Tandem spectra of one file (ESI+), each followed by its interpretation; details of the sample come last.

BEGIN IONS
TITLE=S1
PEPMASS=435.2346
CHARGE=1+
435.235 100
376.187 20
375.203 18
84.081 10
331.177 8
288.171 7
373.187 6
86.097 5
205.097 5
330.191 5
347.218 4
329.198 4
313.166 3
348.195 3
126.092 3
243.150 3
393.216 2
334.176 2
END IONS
Low-mass fragments fit 126.092 C7H12NO+, 86.097 C5H12N+, 84.081 C5H10N+. Commonly read as 86.097 (leucine or isoleucine immonium), 84.081 (lysine or pipecolate immonium), though other structures fit. tR 3.5 min.

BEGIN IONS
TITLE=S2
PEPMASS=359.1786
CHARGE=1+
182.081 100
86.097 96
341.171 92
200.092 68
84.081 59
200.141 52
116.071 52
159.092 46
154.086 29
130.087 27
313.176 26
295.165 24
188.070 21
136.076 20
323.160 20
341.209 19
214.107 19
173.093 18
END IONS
Formula candidates: C14H28N2NaO7+ 0.10. Low-mass fragments fit 159.092 C10H11N2+, 130.087 C6H12NO2+, 116.071 C5H10NO2+, 86.097 C5H12N+, 84.081 C5H10N+. Commonly read as 159.092 (tryptophan immonium), 86.097 (leucine or isoleucine immonium), 84.081 (lysine or pipecolate immonium), though other structures fit. tR 3.5 min.

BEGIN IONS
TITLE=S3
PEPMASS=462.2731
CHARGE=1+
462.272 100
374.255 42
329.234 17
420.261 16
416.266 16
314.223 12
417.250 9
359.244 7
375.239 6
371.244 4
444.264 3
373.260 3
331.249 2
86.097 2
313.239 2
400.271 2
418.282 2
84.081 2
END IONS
Not annotated. tR 3.5 min.

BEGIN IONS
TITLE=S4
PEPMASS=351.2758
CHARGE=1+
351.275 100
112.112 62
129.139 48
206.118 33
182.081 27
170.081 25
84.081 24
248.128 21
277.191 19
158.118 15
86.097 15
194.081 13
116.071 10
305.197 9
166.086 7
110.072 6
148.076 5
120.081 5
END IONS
C19H35N4O2+; most likely C19H34N4O2 as [M+H]+. No structure assigned. tR 3.5 min.
Ranked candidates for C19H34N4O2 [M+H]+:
- 46% NCCCNCCCCNCCCNC(=O)CCc1ccc(O)cc1
- 5% NCCCNCCCCNCCCNC(=O)CCc1ccccc1O
- 3% COc1ccc(CC(=O)NCCCNCCCCNCCCN)cc1
- 46% something else
Peak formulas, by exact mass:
- 84.081 C5H10N+
- 86.097 C5H12N+
- 110.072 C5H8N3+
- 112.112 C7H14N+
- 116.071 C5H10NO2+
- 120.081 C8H10N+
- 129.139 C7H17N2+
- 148.076 C9H10NO+
- 158.118 C8H16NO2+
- 166.086 C9H12NO2+
- 206.118 C12H16NO2+
- 277.191 C16H25N2O2+ (loss of C3H10N2)
- 351.275 C19H35N4O2+ precursor

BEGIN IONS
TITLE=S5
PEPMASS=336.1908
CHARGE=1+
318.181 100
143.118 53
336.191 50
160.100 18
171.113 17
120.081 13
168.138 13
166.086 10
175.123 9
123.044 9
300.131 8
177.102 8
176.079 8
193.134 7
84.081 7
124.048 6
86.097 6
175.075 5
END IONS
C17H26N3O4+; most likely C17H25N3O4 as [M+H]+. No structure assigned. tR 3.5 min.
Ranked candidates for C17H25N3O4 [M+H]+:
- 13% Gly-Leu-Phe, CC(C)CC(NC(=O)CN)C(=O)NC(Cc1ccccc1)C(=O)O
- 4% CC(C)CC(N)C(=O)N(C(=O)CN)C(Cc1ccccc1)C(=O)O
- 83% something else
Peak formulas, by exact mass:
- 84.081 C5H10N+
- 86.097 C5H12N+
- 120.081 C8H10N+
- 123.044 C7H7O2+
- 143.118 C7H15N2O+
- 160.100 C10H12N2+•
- 166.086 C9H12NO2+
- 168.138 C10H18NO+
- 171.113 C8H15N2O2+
- 175.075 C11H11O2+
- 175.123 C11H15N2+
- 177.102 C10H13N2O+
- 193.134 C11H17N2O+
- 318.181 C17H24N3O3+ (loss of H2O)
- 336.191 C17H26N3O4+ precursor

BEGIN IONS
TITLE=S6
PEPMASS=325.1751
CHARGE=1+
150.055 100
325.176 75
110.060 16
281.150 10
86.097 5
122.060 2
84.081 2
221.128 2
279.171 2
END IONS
Tentative composition C16H25N2O5+. Another ion of the same compound would help confirm this. tR 3.5 min.
Peak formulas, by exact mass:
- 86.097 C5H12N+
- 110.060 C6H8NO+
- 150.055 C8H8NO2+
- 281.150 C14H21N2O4+ (loss of C2H4O)
- 325.176 C16H25N2O5+ precursor

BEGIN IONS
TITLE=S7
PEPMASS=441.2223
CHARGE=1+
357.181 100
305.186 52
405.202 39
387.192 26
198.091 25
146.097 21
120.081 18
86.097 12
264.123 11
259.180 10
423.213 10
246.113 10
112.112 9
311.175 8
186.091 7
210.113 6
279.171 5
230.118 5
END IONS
C21H33N2O8+; most likely C21H32N2O8 as [M+H]+. No structure assigned. Class: Carboxylic acids and derivatives. tR 3.5 min.
Peak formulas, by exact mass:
- 86.097 C5H12N+
- 112.112 C7H14N+
- 120.081 C8H10N+
- 146.097 C10H12N+
- 186.091 C12H12NO+
- 198.091 C13H12NO+
- 210.113 C11H16NO3+
- 230.118 C14H16NO2+
- 246.113 C14H16NO3+
- 259.180 C16H23N2O+
- 264.123 C14H18NO4+
- 279.171 C15H23N2O3+
- 305.186 C17H25N2O3+
- 311.175 C19H23N2O2+
- 357.181 C20H25N2O4+ (loss of CH8O4)
- 387.192 C21H27N2O5+ (loss of 3 H2O)
- 405.202 C21H29N2O6+ (loss of 2 H2O)
- 423.213 C21H31N2O7+ (loss of H2O)

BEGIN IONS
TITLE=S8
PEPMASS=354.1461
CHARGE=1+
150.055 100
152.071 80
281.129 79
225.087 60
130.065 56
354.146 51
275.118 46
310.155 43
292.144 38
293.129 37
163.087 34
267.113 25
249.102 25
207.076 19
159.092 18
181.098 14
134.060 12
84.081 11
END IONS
C19H20N3O4+; most likely C19H19N3O4 as [M+H]+. No structure assigned. tR 3.5 min.
Ranked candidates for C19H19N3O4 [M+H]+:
- 46% Cc1ncc(CO)c(C2NC(C(=O)O)Cc3c2[nH]c2ccccc32)c1O
- 9% Cc1ncc(CO)c(C=NC(Cc2c[nH]c3ccccc23)C(=O)O)c1O
- 3% O=C(O)C1=CC(=CC=NC(Cc2c[nH]c3ccccc23)C(=O)O)CCN1
- 42% something else
Peak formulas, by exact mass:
- 84.081 C5H10N+
- 130.065 C9H8N+
- 134.060 C8H8NO+
- 150.055 C8H8NO2+
- 152.071 C8H10NO2+
- 159.092 C10H11N2+
- 163.087 C9H11N2O+
- 181.098 C9H13N2O2+
- 207.076 C10H11N2O3+
- 225.087 C10H13N2O4+
- 249.102 C16H13N2O+
- 267.113 C16H15N2O2+ (loss of C3H5NO2)
- 275.118 C18H15N2O+ (loss of CH5NO3)
- 281.129 C17H17N2O2+ (loss of C2H3NO2)
- 292.144 C18H18N3O+ (loss of CH2O3)
- 293.129 C18H17N2O2+ (loss of CH3NO2)
- 310.155 C18H20N3O2+ (loss of CO2)
- 354.146 C19H20N3O4+ precursor

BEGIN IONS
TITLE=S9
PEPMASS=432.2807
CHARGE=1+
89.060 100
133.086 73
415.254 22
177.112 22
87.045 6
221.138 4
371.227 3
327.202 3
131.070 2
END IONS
Likely Nonaethylene glycol, OCCOCCOCCOCCOCCOCCOCCOCCOCCO (C18H38O10, [M+NH4]+). Class: Organooxygen compounds. tR 3.6 min.
Ranked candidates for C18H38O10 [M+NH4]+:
- 88% Nonaethylene glycol, OCCOCCOCCOCCOCCOCCOCCOCCOCCO
- 12% something else
Peak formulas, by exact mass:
- 87.045 C4H7O2+
- 89.060 C4H9O2+
- 133.086 C6H13O3+
- 177.112 C8H17O4+
- 221.138 C10H21O5+
- 415.254 C18H39O10+ (loss of NH3)

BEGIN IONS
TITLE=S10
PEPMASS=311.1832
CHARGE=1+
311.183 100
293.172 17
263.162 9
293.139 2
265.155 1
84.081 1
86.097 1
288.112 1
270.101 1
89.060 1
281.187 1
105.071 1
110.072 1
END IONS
Tentative composition C15H28NaO5+. tR 3.6 min.
Peak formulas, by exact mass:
- 263.162 C14H24NaO3+ (loss of CH4O2)
- 293.172 C15H26NaO4+ (loss of H2O)
- 311.183 C15H28NaO5+ precursor

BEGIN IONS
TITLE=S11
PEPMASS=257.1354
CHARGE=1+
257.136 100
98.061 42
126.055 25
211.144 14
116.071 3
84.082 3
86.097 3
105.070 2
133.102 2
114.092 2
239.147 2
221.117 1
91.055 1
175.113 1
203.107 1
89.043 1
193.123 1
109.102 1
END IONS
Low-mass fragments fit 105.070 C8H9+. tR 3.6 min.

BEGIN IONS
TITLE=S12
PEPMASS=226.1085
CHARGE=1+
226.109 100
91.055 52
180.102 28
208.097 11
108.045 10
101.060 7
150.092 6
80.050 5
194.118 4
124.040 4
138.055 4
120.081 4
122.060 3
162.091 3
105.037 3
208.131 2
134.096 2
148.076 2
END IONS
[M+H]+ of C12H11N5; best candidate, uncertain: N-Benzyladenine, c1ccc(CNc2ncnc3nc[nH]c23)cc1. tR 3.6 min.

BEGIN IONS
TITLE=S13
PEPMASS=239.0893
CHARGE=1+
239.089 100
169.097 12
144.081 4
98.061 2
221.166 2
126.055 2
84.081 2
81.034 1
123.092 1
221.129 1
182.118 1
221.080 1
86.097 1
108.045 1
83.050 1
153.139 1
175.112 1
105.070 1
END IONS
Formula candidates: C6H16N4O4P+ 0.19. Low-mass fragments fit 144.081 C10H10N+, 123.092 C7H11N2+, 108.045 C6H6NO+, 98.061 C5H8NO+, 86.097 C5H12N+, 84.081 C5H10N+, 83.050 C5H7O+, 81.034 C5H5O+. tR 3.6 min.

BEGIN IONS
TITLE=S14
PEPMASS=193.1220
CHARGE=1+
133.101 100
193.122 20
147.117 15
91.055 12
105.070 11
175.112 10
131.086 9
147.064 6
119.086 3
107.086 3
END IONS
Likely Jasmonic acid, CCC=CCC1C(=O)CCC1CC(=O)O or a close isomer (C12H18O3, [M+H-H2O]+). tR 3.6 min.
Ranked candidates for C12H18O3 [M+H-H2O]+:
- 38% Jasmonic acid, CCC=CCC1C(=O)CCC1CC(=O)O
- 62% something else
Peak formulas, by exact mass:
- 91.055 C7H7+
- 105.070 C8H9+ (loss of C4H8O2)
- 131.086 C10H11+ (loss of C2H6O2)
- 133.101 C10H13+ (loss of C2H4O2)
- 147.117 C11H15+ (loss of CH2O2)
- 175.112 C12H15O+ (loss of H2O)
- 193.122 C12H17O2+ precursor

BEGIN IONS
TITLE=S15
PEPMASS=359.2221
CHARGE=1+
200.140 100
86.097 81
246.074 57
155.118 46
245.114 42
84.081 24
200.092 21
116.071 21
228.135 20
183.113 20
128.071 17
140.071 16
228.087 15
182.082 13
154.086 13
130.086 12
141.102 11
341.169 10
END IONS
Low-mass fragments fit 140.071 C7H10NO2+, 130.086 C6H12NO2+, 128.071 C6H10NO2+, 116.071 C5H10NO2+, 86.097 C5H12N+, 84.081 C5H10N+. Commonly read as 86.097 (leucine or isoleucine immonium), 84.081 (lysine or pipecolate immonium), though other structures fit. tR 3.6 min.

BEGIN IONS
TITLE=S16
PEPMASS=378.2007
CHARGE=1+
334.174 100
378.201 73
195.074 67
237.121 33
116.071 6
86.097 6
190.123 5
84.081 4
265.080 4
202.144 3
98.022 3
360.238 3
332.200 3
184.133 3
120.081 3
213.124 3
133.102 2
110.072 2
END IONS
Formula candidates: C17H29N3NaO5+ 0.09. Low-mass fragments fit 116.071 C5H10NO2+, 86.097 C5H12N+. tR 3.6 min.

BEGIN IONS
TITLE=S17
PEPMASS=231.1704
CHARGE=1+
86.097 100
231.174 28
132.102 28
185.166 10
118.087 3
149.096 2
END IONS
C11H23N2O3+; most likely C11H22N2O3 as [M+H]+. No structure assigned. Class: Carboxylic acids and derivatives. tR 3.6 min.
Ranked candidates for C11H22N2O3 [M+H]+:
- 25% Valylleucine, CC(C)CC(NC(=O)C(N)C(C)C)C(=O)O
- 11% ValylIsoleucine, CCC(C)C(NC(=O)C(N)C(C)C)C(=O)O
- 4% Leucylvaline, CC(C)CC(N)C(=O)NC(C(=O)O)C(C)C
- 60% something else
Peak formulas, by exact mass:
- 86.097 C5H12N+
- 132.102 C6H14NO2+ (loss of C5H9NO)
- 185.166 C10H21N2O+ (loss of CH2O2)

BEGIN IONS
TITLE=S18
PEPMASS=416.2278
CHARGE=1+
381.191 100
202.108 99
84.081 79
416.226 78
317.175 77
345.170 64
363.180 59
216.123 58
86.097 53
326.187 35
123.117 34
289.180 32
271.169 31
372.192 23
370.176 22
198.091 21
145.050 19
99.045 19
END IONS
Composition C20H34NO8+; not identified further. This scan alone may not settle the call. tR 3.6 min.
Peak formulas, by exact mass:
- 99.045 C5H7O2+
- 123.117 C9H15+
- 145.050 C6H9O4+
- 198.091 C13H12NO+
- 202.108 C9H16NO4+
- 216.123 C10H18NO4+
- 271.169 C18H23O2+
- 289.180 C18H25O3+
- 317.175 C19H25O4+ (loss of CH9NO4)
- 345.170 C20H25O5+ (loss of H9NO3)
- 363.180 C20H27O6+ (loss of 2 H2O + NH3)
- 381.191 C20H29O7+ (loss of H2O + NH3)
- 416.226 C20H34NO8+ precursor

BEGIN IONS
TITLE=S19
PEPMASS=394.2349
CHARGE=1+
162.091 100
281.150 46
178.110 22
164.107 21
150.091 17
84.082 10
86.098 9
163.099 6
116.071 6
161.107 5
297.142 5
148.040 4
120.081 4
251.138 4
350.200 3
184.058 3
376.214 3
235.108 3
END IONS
Tentative composition C20H32N3O5+. tR 3.7 min.
Peak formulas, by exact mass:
- 116.071 C5H10NO2+
- 120.081 C8H10N+
- 148.040 C8H6NO2+
- 150.091 C9H12NO+
- 161.107 C10H13N2+
- 162.091 C10H12NO+
- 164.107 C10H14NO+
- 178.110 C10H14N2O+•
- 281.150 C14H21N2O4+

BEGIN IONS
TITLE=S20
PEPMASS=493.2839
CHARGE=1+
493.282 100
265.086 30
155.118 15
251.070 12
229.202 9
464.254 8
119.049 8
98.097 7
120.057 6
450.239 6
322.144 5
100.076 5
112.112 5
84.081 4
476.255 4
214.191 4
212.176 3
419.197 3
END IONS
[M+H]+ of C28H36N4O4; a weak lead is O=C1C2c3cc(ccc3OC2c2ccc(O)cc2)C2CC(O)=NCCCN1CCCCNCCCN2 or something close to it. Class: 2-arylbenzofuran flavonoids. tR 3.7 min.
Ranked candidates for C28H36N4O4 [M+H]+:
- 35% O=C1C2c3cc(ccc3OC2c2ccc(O)cc2)C2CC(O)=NCCCN1CCCCNCCCN2
- 12% O=C1CC2NCCCNCCCCN(CCCN1)C(=O)C=Cc1ccc(O)c(c1)Oc1ccc2cc1
- 11% O=C1CC2NCCCNCCCCN(CCCN1)C(=O)C1c3c(cccc32)OC1c1ccc(O)cc1
- 6% O=C1CC2NCCCCNCCCN(CCCN1)C(=O)C1c3cc2ccc3OC1c1ccc(O)cc1
- 36% something else
Peak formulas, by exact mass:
- 84.081 C5H10N+
- 98.097 C6H12N+
- 100.076 C5H10NO+
- 112.112 C7H14N+
- 119.049 C8H7O+
- 120.057 C8H8O+•
- 155.118 C8H15N2O+
- 212.176 C11H22N3O+
- 214.191 C11H24N3O+
- 229.202 C11H25N4O+
- 251.070 C16H11O3+
- 265.086 C17H13O3+
- 322.144 C20H20NO3+
- 419.197 C25H27N2O4+ (loss of C3H10N2)
- 450.239 C26H32N3O4+ (loss of C2H5N)
- 464.254 C27H34N3O4+ (loss of CH3N)
- 476.255 C28H34N3O4+ (loss of NH3)
- 493.282 C28H37N4O4+ precursor

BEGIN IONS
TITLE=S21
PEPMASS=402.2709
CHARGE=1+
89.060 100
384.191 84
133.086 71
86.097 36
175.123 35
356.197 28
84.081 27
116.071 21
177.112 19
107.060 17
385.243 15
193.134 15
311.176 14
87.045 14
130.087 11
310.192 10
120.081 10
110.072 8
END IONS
Composition C17H40NO9+; not identified further. Class: Organooxygen compounds. This scan alone may not settle the call. tR 3.7 min.
Peak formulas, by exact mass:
- 87.045 C4H7O2+
- 89.060 C4H9O2+
- 133.086 C6H13O3+
- 177.112 C8H17O4+
- 385.243 C17H37O9+ (loss of NH3)

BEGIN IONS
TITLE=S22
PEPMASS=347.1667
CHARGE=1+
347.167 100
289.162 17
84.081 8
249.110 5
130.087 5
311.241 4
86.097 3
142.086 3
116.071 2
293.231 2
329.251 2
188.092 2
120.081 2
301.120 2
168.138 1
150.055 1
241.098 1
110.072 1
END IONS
Low-mass fragments fit 130.087 C6H12NO2+, 120.081 C8H10N+, 116.071 C5H10NO2+, 86.097 C5H12N+, 84.081 C5H10N+. Commonly read as 86.097 (leucine or isoleucine immonium), 84.081 (lysine or pipecolate immonium), though other structures fit. tR 3.7 min.

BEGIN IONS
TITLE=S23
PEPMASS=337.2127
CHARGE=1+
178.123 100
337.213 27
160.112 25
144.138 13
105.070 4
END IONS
C18H29N2O4+; most likely C18H28N2O4 as [M+H]+. No structure assigned. tR 3.7 min.
Peak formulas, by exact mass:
- 144.138 C8H18NO+
- 160.112 C11H14N+
- 178.123 C11H16NO+
- 337.213 C18H29N2O4+ precursor

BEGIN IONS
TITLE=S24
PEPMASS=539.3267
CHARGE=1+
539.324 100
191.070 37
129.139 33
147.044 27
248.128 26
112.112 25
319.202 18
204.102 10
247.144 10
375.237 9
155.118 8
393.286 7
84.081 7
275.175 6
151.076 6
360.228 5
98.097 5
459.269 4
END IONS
C30H43N4O5+; most likely C30H42N4O5 as [M+H]+. No structure assigned. tR 3.7 min.
Ranked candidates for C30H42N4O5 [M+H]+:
- 11% COc1ccc(C=CC(=O)N2CCCCNCCCNC(c3ccc(O)cc3)CC(=O)NCCC2)cc1OC (in silico)
- 89% something else
Peak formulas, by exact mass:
- 84.081 C5H10N+
- 98.097 C6H12N+
- 112.112 C7H14N+
- 129.139 C7H17N2+
- 147.044 C9H7O2+
- 151.076 C9H11O2+
- 155.118 C8H15N2O+
- 191.070 C11H11O3+
- 204.102 C12H14NO2+
- 247.144 C14H19N2O2+
- 248.128 C14H18NO3+
- 275.175 C16H23N2O2+
- 319.202 C18H27N2O3+
- 360.228 C20H30N3O3+
- 393.286 C21H37N4O3+
- 539.324 C30H43N4O5+ precursor

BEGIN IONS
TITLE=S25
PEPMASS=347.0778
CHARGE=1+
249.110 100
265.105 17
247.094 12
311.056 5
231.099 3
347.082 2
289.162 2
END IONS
Unassigned. tR 3.7 min.

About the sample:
Organism: Mus musculus
Acquired on: Q Exactive
Preparation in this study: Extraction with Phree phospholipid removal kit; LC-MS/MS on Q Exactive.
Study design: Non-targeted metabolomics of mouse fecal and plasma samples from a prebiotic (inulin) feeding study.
Sample: extract: Phree phospholipid removal kit; material: feces; treatment: inulin prebiotic
Title: Plasma and Fecal Samples
Accession: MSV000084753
